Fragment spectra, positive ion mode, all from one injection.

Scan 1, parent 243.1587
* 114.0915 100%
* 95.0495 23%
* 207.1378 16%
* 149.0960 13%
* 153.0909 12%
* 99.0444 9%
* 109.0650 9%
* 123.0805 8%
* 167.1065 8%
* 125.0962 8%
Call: Likely formula C13H22O4 ([M+H]+, ion C13H23O4+). Much of the strong signal is not assigned to this ion. It comes off at 2.1 min.

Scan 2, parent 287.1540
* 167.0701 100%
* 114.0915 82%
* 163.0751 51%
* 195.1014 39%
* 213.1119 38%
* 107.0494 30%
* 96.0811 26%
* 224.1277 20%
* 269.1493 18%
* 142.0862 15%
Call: Low-mass fragments fit 142.0862 C7H12NO2+, 114.0915 C6H12NO+, 107.0494 C7H7O+, 96.0811 C6H10N+. Formula: undetermined. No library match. It comes off at 2.1 min.

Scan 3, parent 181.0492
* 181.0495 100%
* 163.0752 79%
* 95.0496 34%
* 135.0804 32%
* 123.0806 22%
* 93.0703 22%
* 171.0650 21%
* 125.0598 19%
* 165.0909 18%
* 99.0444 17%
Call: Ion formula C9H9O4+; adduct and structure open. It comes off at 2.1 min.

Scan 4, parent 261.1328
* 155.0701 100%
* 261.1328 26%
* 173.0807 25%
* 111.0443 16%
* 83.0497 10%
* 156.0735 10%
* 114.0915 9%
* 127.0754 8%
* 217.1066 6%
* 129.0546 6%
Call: Reads as magnesium adduct ion (MgC12H19N3O2+). It comes off at 2.1 min.

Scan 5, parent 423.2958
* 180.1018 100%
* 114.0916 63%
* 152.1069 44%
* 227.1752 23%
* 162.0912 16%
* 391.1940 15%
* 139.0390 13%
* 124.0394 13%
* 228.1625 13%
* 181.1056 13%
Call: Ranked ion formulas (unconfirmed): C22H39N4O4+ (92% of fragment height). Top candidate: [M+H]+ of C22H38N4O4. If C22H39N4O4+: assigned ions: 227.1752 C12H23N2O2+, 180.1018 C10H14NO2+, 162.0912 C10H12NO+, 152.1069 C9H14NO+, 139.0390 C7H7O3+, 124.0394 C6H6NO2+, 114.0916 C6H12NO+. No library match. It comes off at 2.1 min.

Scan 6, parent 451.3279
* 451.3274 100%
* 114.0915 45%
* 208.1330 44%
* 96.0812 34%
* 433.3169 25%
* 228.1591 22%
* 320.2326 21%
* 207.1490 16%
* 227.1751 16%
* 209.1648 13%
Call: Likely formula C24H42N4O4 ([M+H]+, ion C24H43N4O4+). It comes off at 2.2 min.
Fragment ions: 451.3274 C24H43N4O4+ precursor; 433.3169 C24H41N4O3+ loss of H2O; 320.2326 C18H30N3O2+; 228.1591 C12H22NO3+; 227.1751 C12H23N2O2+; 209.1648 C12H21N2O+; 208.1330 C12H18NO2+; 207.1490 C12H19N2O+; 114.0915 C6H12NO+; 96.0812 C6H10N+
Chance of each structure for C24H42N4O4 [M+H]+: O=C1CCCCCNC(=O)CCCCCNC(=O)CCCCCNC(=O)CCC=CCN1 (in silico), p=10%; something else, p=90%

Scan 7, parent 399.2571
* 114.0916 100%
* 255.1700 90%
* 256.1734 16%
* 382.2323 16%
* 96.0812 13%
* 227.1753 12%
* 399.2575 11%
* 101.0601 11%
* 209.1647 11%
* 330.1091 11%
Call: Losses from the precursor: NH3 to 382.2323. Low-mass fragments fit 114.0916 C6H12NO+, 101.0601 C5H9O2+, 96.0812 C6H10N+. Formula: undetermined. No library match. It comes off at 2.2 min.

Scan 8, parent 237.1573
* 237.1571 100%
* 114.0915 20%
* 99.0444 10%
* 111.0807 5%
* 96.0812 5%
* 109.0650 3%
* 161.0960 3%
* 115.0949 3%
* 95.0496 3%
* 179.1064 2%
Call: Low-mass fragments fit 114.0915 C6H12NO+, 111.0807 C7H11O+, 99.0444 C5H7O2+, 96.0812 C6H10N+. Formula: undetermined. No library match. It comes off at 2.2 min.

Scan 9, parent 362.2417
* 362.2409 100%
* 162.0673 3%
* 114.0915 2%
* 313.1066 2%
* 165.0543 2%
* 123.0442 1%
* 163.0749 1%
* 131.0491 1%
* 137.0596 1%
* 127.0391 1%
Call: Low-mass fragments fit 127.0391 C6H7O3+, 123.0442 C7H7O2+, 114.0915 C6H12NO+. Formula: undetermined. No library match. It comes off at 2.2 min.

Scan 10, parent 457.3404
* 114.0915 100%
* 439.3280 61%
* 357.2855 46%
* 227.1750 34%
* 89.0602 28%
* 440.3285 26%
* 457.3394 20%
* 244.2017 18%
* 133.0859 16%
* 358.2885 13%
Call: Likely formula C23H44N4O5 ([M+H]+, ion C23H45N4O5+). It comes off at 2.2 min.
Fragment ions: 457.3394 C23H45N4O5+ precursor; 439.3280 C23H43N4O4+ loss of H2O; 357.2855 C18H37N4O3+; 244.2017 C12H26N3O2+; 227.1750 C12H23N2O2+; 114.0915 C6H12NO+

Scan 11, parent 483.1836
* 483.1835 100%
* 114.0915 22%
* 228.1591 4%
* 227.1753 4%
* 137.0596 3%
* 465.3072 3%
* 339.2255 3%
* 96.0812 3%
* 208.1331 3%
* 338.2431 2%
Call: Ion formula C21H32NaO11+; adduct and structure open. This scan alone may not settle the call. It comes off at 2.2 min.

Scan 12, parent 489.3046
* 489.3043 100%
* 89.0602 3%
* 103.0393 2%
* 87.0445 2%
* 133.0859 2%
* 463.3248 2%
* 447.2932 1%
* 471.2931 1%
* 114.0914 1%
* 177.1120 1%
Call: Likely formula C24H42N4O5 ([M+Na]+, ion C24H42N4NaO5+). Another ion of the same compound would help confirm this. It comes off at 2.2 min.
Fragment ions: 489.3043 C24H42N4NaO5+ precursor; 471.2931 C24H40N4NaO4+ loss of H2O; 447.2932 C22H40N4NaO4+ loss of C2H2O; 114.0914 C6H12NO+; 103.0393 C4H7O3+; 87.0445 C4H7O2+

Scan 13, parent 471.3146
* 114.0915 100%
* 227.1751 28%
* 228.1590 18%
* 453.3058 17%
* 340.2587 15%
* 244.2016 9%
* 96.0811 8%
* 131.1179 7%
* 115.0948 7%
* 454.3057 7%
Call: Likely formula C23H42N4O6 ([M+H]+, ion C23H43N4O6+). Likely class: Fatty Acyls. It comes off at 2.2 min.
Fragment ions: 453.3058 C23H41N4O5+ loss of H2O; 340.2587 C18H34N3O3+; 244.2016 C12H26N3O2+; 228.1590 C12H22NO3+; 227.1751 C12H23N2O2+; 131.1179 C6H15N2O+; 114.0915 C6H12NO+; 96.0811 C6H10N+
Chance of each structure for C23H42N4O6 [M+H]+: NC(=O)CCCCCNC(=O)CCCCCNC(=O)CCCCCNC(=O)CCCC(=O)O (in silico), p=10%; something else, p=90%

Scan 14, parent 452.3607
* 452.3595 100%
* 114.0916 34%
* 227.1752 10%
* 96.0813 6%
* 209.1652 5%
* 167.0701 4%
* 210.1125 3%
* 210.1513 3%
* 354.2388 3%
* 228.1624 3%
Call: Low-mass fragments fit 114.0916 C6H12NO+, 96.0813 C6H10N+. Formula: undetermined. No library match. It comes off at 2.2 min.

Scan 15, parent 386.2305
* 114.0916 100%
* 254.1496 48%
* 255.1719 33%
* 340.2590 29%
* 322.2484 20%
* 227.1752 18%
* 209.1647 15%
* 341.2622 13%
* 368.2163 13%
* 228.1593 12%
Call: Low-mass fragments fit 114.0916 C6H12NO+. Formula: undetermined. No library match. It comes off at 2.3 min.

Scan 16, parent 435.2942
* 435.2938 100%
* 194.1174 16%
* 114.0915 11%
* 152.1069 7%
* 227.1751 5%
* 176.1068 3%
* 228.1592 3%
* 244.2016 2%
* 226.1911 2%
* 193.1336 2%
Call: Low-mass fragments fit 114.0915 C6H12NO+. Formula: undetermined. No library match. It comes off at 2.3 min.

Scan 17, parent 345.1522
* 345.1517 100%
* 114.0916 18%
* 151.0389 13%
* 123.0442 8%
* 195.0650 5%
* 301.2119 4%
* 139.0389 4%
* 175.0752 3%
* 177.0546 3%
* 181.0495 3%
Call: Low-mass fragments fit 139.0389 C7H7O3+, 123.0442 C7H7O2+, 114.0916 C6H12NO+. Formula: undetermined. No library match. It comes off at 2.3 min.

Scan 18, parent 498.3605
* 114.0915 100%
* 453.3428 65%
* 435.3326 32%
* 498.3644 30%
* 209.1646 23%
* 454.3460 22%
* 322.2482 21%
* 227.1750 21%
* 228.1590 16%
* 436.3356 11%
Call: Low-mass fragments fit 114.0915 C6H12NO+. Formula: undetermined. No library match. It comes off at 2.3 min.

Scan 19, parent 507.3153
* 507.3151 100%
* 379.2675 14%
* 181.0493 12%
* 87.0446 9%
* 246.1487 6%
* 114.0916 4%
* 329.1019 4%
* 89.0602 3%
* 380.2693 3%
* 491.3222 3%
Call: Likely formula C24H44N4O6 ([M+Na]+, ion C24H44N4NaO6+). Likely class: Carboxylic acids and derivatives. Another ion of the same compound would help confirm this. It comes off at 2.3 min.
Fragment ions: 507.3151 C24H44N4NaO6+ precursor; 379.2675 C18H36N4NaO3+; 246.1487 C15H20NO2+; 114.0916 C6H12NO+; 87.0446 C4H7O2+

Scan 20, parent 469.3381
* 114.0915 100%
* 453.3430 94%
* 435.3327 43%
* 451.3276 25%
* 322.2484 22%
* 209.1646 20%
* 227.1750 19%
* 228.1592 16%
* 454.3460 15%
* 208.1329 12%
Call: Likely formula C24H44N4O5 ([M+H]+, ion C24H45N4O5+). It comes off at 2.4 min.
Fragment ions: 451.3276 C24H43N4O4+ loss of H2O; 322.2484 C18H32N3O2+; 228.1592 C12H22NO3+; 227.1750 C12H23N2O2+; 209.1646 C12H21N2O+; 208.1329 C12H18NO2+; 114.0915 C6H12NO+

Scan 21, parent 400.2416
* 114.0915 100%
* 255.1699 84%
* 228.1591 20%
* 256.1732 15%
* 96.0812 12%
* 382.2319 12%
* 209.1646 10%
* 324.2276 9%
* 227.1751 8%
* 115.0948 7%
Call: Losses from the precursor: H2O to 382.2319. Low-mass fragments fit 114.0915 C6H12NO+, 96.0812 C6H10N+. Formula: undetermined. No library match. It comes off at 2.4 min.

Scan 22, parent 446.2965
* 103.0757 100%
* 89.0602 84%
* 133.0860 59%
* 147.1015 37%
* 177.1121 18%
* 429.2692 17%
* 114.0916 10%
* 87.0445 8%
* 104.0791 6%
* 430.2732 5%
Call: Likely nonaethylene glycol monomethyl ether, COCCOCCOCCOCCOCCOCCOCCOCCOCCO (C19H40O10, [M+NH4]+). Likely class: Organooxygen compounds. It comes off at 2.4 min.
Fragment ions: 429.2692 C19H41O10+ loss of NH3; 177.1121 C8H17O4+; 147.1015 C7H15O3+ (*CCOCCOCCOC); 133.0860 C6H13O3+; 103.0757 C5H11O2+ (*CCOCCOC); 89.0602 C4H9O2+; 87.0445 C4H7O2+
Chance of each structure for C19H40O10 [M+NH4]+: nonaethylene glycol monomethyl ether, COCCOCCOCCOCCOCCOCCOCCOCCOCCO, p=72%; something else, p=28%

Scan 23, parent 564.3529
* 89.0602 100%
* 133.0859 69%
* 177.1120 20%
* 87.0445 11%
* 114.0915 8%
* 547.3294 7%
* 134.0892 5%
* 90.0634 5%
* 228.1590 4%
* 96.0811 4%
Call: Ranked ion formulas (unconfirmed): C31H50NO8+ (79% of fragment height). If C31H50NO8+: fragments: 547.3294 C31H47O8+, 228.1590 C12H22NO3+, 87.0445 C4H7O2+. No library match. It comes off at 2.4 min.

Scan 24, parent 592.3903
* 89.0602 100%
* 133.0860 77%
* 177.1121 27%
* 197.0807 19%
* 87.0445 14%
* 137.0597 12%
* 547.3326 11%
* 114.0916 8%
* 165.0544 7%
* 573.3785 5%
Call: Likely formula C26H54O13 ([M+NH4]+, ion C26H58NO13+). Likely class: Organooxygen compounds. It comes off at 2.5 min.
Fragment ions: 547.3326 C24H51O13+ loss of C2H7N; 197.0807 C10H13O4+; 177.1121 C8H17O4+; 165.0544 C9H9O3+; 137.0597 C8H9O2+; 133.0860 C6H13O3+; 89.0602 C4H9O2+; 87.0445 C4H7O2+
Chance of each structure for C26H54O13 [M+NH4]+: CCOCCOCCOCCOCCOCCOCCOCCOCCOCCOCCOCCOCCO, p=43%; OCCOCCOCCOCCOCCOCCCCOCCOCCOCCOCCOCCOCCO, p=5%; something else, p=52%

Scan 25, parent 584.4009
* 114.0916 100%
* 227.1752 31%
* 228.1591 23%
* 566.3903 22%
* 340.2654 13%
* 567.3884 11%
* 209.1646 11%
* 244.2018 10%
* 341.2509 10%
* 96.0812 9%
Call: Likely formula C29H53N5O7 ([M+H]+, ion C29H54N5O7+). It comes off at 2.5 min.
Fragment ions: 566.3903 C29H52N5O6+ loss of H2O; 244.2018 C12H26N3O2+; 228.1591 C12H22NO3+; 227.1752 C12H23N2O2+; 209.1646 C12H21N2O+; 114.0916 C6H12NO+; 96.0812 C6H10N+
Chance of each structure for C29H53N5O7 [M+H]+: NC(=O)CCCCCNC(=O)CCCCCNC(=O)CCCCCNC(=O)CCCCCNC(=O)CCCC(=O)O (in silico), p=19%; something else, p=81%

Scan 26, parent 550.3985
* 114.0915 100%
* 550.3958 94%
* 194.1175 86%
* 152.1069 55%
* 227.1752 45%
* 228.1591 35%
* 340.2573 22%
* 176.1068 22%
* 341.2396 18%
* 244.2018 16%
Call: Likely formula C29H51N5O5 ([M+H]+, ion C29H52N5O5+). It comes off at 2.5 min.
Fragment ions: 550.3958 C29H52N5O5+ precursor; 340.2573 C13H34N5O5+; 244.2018 C12H26N3O2+; 228.1591 C12H22NO3+; 227.1752 C12H23N2O2+; 194.1175 C11H16NO2+; 176.1068 C11H14NO+; 152.1069 C9H14NO+; 114.0915 C6H12NO+

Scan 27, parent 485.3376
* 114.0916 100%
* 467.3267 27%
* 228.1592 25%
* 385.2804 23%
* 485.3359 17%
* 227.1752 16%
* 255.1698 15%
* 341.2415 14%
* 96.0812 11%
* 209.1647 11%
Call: Losses from the precursor: H2O to 467.3267. Low-mass fragments fit 114.0916 C6H12NO+, 96.0812 C6H10N+. Formula: undetermined. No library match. It comes off at 2.5 min.

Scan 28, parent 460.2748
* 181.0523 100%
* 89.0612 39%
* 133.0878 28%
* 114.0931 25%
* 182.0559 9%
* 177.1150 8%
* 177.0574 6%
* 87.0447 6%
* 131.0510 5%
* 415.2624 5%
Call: Ion formula C19H42NO11+; adduct and structure open. Likely class: Carboxylic acids and derivatives. This scan alone may not settle the call. It comes off at 2.5 min.
Fragment ions: 181.0523 C12H7NO+•; 87.0447 C4H7O2+

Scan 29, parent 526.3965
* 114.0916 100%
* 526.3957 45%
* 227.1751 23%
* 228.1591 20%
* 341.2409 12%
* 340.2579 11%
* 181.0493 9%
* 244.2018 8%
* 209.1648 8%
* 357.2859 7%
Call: Likely formula C27H51N5O5 ([M+H]+, ion C27H52N5O5+). It comes off at 2.5 min.
Fragment ions: 526.3957 C27H52N5O5+ precursor; 357.2859 C18H37N4O3+; 244.2018 C12H26N3O2+; 228.1591 C12H22NO3+; 227.1751 C12H23N2O2+; 209.1648 C12H21N2O+; 181.0493 C9H9O4+; 114.0916 C6H12NO+
Chance of each structure for C27H51N5O5 [M+H]+: CCC(=O)NCCCCCC(=O)NCCCCCC(=O)NCCCCCC(=O)NCCCCCC(N)=O (in silico), p=20%; something else, p=80%

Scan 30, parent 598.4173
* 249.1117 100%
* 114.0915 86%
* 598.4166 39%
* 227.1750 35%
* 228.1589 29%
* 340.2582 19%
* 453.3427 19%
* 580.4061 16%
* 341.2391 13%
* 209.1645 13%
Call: Losses from the precursor: H2O to 580.4061. Low-mass fragments fit 114.0915 C6H12NO+. Formula: undetermined. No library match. It comes off at 2.5 min.

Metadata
Study organism: Bike
MS platform: Q Exactive
Preparation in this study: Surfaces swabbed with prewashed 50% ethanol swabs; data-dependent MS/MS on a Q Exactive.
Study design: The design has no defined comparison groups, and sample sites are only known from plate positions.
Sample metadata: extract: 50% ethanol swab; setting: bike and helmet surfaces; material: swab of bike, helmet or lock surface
Data set: Wide MS Course Human Habitat Group 1
Repository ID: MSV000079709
